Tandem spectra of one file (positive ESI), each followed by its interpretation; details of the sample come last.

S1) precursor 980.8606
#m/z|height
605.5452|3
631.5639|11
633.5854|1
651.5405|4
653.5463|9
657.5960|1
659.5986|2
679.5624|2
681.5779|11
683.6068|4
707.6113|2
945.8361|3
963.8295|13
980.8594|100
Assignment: Ion formula C63H114NO6+; adduct and structure open. RT 648 s.

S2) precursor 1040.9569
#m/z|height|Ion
88.1146|6|
102.1288|9|
655.5711|7|C43H75O4+
657.5875|4|C43H77O4+
659.5865|11|C42H77NO4+•
683.5949|3|C45H79O4+
758.7314|3|
758.7625|4|
759.7231|3|C50H95O4+
783.7541|5|
784.7496|8|
1023.8848|6|
1023.9329|3|C67H123O6+ (NH3 lost)
1040.9575|100|precursor
Assignment: Best ion formula, uncertain: C67H126NO6+. RT 656 s.

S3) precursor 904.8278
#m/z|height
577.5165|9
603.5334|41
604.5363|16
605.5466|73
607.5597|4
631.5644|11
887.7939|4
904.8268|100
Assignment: Best ion formula, uncertain: C57H108NO6+. The selected precursor is its M+2 isotope peak. RT 670 s.

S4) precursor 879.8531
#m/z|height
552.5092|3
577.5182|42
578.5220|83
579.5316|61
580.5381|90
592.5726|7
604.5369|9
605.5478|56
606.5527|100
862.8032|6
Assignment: Best ion formula, uncertain: C56H112NO5+. The selected precursor is its M+1 isotope peak. RT 673 s.

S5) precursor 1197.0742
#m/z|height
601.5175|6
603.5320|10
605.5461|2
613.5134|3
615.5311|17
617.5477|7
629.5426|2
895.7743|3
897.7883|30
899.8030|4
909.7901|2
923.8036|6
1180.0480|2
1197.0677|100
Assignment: Tentatively CCCCCCCCC=CCCCCCCCC(=O)OCC(OC(=O)CCCCCCCC=CCCCCCCCC)C(COC(=O)CCCCCCCC=CCCCCCCCC)OC(=O)CCCCCCCC=CCCCCCCCC or a related isomer (C76H138O8, [M+NH4]+). RT 685 s.

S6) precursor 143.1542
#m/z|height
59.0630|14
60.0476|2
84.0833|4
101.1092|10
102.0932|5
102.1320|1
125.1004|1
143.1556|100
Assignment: Best ion formula, uncertain: C8H19N2+. The call may need more than this one scan. RT 685 s.

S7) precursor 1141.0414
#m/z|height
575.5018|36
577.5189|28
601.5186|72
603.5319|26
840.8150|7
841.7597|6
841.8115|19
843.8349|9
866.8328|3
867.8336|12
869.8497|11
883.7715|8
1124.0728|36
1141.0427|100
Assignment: Best ion formula, uncertain: C73H138NO7+. Another ion of the same compound would help confirm this. Some main peaks are unassigned, so the spectrum may be mixed. RT 692 s.

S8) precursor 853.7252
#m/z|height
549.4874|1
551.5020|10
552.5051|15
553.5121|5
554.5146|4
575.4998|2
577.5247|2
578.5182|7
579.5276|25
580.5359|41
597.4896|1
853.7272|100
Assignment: Ion formula C53H98NaO6+; adduct and structure open. Another ion of the same compound would help confirm this. RT 702 s.

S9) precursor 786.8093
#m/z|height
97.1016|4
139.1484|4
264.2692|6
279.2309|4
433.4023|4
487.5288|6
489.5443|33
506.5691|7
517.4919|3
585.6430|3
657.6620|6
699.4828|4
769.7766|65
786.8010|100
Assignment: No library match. Formula: undetermined. Small ions: 139.1484 C10H19+, 97.1016 C7H13+. RT 703 s.

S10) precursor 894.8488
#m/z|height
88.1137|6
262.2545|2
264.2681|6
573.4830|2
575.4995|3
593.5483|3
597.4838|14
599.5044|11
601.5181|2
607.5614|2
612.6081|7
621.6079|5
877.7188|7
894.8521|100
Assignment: Best ion formula, uncertain: C56H112NO6+. RT 703 s.

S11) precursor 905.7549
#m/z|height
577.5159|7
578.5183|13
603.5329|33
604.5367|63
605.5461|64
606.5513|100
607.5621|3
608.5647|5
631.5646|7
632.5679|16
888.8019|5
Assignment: Best ion formula, uncertain: C59H101O6+. Another ion of the same compound would help confirm this. RT 717 s.

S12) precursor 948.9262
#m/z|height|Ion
88.1132|50|
116.1443|6|
577.5194|24|
599.5073|11|
601.5171|22|
603.5330|17|
647.6342|9|C43H83O3+
649.5190|17|
649.6487|97|C43H85O3+
651.5317|22|
675.6629|100|C45H87O3+
677.6763|14|
931.7758|19|
931.9020|13|C61H119O5+ (NH3 lost)
Assignment: Ion formula C61H122NO5+; adduct and structure open. Likely class: Glycerolipids. A better scan would help confirm this. RT 722 s.

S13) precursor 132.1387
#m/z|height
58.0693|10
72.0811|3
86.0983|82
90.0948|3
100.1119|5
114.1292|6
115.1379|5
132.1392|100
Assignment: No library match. Formula: undetermined. Neutral losses: C2H6O to 86.0983. Small ions: 100.1119 C6H14N+. RT 723 s.

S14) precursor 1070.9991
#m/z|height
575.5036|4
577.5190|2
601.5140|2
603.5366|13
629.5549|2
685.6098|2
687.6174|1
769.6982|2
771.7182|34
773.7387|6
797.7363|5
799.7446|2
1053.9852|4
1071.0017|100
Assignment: Ion formula C69H132NO6+; adduct and structure open. RT 725 s.

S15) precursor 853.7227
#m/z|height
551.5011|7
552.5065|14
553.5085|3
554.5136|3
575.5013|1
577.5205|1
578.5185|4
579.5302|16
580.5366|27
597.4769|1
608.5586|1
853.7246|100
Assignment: Best ion formula, uncertain: C53H98NaO6+. Another ion of the same compound would help confirm this. RT 727 s.

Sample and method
Organism: Homo sapiens
Sample: dose: 1 uM; method: positive ion mode; time: 7 days; material: white adipose tissue
Project: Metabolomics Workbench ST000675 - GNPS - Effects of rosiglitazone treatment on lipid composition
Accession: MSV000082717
